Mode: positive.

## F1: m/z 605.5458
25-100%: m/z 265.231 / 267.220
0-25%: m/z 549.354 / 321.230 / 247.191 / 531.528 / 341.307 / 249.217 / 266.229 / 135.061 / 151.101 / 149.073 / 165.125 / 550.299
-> Composition C39H73O4+; not identified further. This scan alone may not settle the call. RT 34.6 min.

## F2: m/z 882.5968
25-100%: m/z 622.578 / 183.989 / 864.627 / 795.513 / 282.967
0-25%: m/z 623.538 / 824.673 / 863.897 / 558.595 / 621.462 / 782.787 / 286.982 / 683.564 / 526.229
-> Ion formula probably C52H85NO8P+. This scan alone may not settle the call. (p = 0.76). RT 34.8 min.

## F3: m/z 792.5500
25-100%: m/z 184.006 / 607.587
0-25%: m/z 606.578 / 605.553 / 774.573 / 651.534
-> Ion formula probably C45H79NO8P+. RT 34.8 min.

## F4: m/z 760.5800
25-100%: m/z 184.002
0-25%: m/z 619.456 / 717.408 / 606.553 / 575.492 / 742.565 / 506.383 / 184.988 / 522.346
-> Ion formula probably C42H83NO8P+. This scan alone may not settle the call. RT 34.9 min.

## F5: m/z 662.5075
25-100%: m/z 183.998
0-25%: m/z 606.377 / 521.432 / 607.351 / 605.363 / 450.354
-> Likely the lipid PC O-28:1 (C36H72NO7P, [M+H]+). This scan alone may not settle the call. (p = 0.75). RT 35.0 min.

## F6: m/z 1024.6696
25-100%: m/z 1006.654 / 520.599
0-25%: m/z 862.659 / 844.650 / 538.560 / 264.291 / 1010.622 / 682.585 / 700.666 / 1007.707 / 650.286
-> Neutral losses: H2O to 1006.654. Ion formula probably C52H98NO18+. This scan alone may not settle the call. (p = 0.70). RT 35.0 min.

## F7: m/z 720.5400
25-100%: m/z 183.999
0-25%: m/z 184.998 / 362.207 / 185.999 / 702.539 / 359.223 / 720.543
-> Tentative formulas, best first: C39H80NO6P2+ (score 0.23, explains 100%). RT 35.1 min.

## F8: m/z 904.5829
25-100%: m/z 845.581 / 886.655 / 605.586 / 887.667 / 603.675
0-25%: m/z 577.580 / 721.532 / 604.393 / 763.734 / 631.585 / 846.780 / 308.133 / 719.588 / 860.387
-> A weak lead: PI 38:4, C47H83O13P, [M+NH4]+. This scan alone may not settle the call. (p = 0.69). RT 35.2 min.

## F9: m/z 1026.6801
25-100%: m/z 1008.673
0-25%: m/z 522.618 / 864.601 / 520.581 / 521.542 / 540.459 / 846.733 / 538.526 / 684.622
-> Neutral losses: H2O to 1008.673. Ion formula probably C52H98NO18+. What was isolated is the M+2 isotope of that ion. RT 35.3 min.

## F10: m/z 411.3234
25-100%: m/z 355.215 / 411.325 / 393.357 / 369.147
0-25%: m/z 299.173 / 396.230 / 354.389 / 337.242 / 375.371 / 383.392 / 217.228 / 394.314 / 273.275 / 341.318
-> Ion formula probably C28H43O2+. This scan alone may not settle the call. RT 35.3 min.

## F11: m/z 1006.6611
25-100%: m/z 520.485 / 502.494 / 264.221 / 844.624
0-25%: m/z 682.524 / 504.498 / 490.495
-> Composition C52H96NO17+; not identified further. This scan alone may not settle the call. Much of the strong signal is not assigned to this ion. RT 35.6 min.

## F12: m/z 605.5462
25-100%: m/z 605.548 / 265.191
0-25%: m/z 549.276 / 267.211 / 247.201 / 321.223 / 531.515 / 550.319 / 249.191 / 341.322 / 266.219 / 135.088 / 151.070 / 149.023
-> Ion formula probably C39H73O4+. This scan alone may not settle the call. RT 35.6 min.

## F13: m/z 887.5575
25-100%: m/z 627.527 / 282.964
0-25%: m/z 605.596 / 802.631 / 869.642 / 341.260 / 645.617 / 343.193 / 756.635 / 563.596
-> Ion C47H84O13P+, likely [M+H]+ of C47H83O13P; structure open. (p = 0.75). RT 35.8 min.

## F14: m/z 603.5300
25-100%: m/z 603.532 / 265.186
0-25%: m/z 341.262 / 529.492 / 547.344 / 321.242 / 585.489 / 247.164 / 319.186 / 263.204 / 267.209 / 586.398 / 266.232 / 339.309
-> Composition C39H71O4+; not identified further. This scan alone may not settle the call. RT 35.8 min.

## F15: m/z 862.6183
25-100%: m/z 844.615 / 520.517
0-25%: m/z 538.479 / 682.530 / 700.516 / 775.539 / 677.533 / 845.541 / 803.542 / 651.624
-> Neutral losses: H2O to 844.615. A weak lead: Hex2Cer 34:1;O2, C46H87NO13, [M+H]+. This scan alone may not settle the call. (p = 0.66). RT 36.1 min.

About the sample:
Organism or sample type: Homo sapiens
MS platform: LTQ Orbitrap Velos
Preparation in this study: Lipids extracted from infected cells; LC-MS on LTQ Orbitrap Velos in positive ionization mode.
Run details: method: lipidomics, positive ionization, LTQ Orbitrap Velos; treatment: icSARS-CoV delta ORF6 mutant infection; time: 72 h post-infection; strain: 2B4; material: cells; dose: MOI 5
Project: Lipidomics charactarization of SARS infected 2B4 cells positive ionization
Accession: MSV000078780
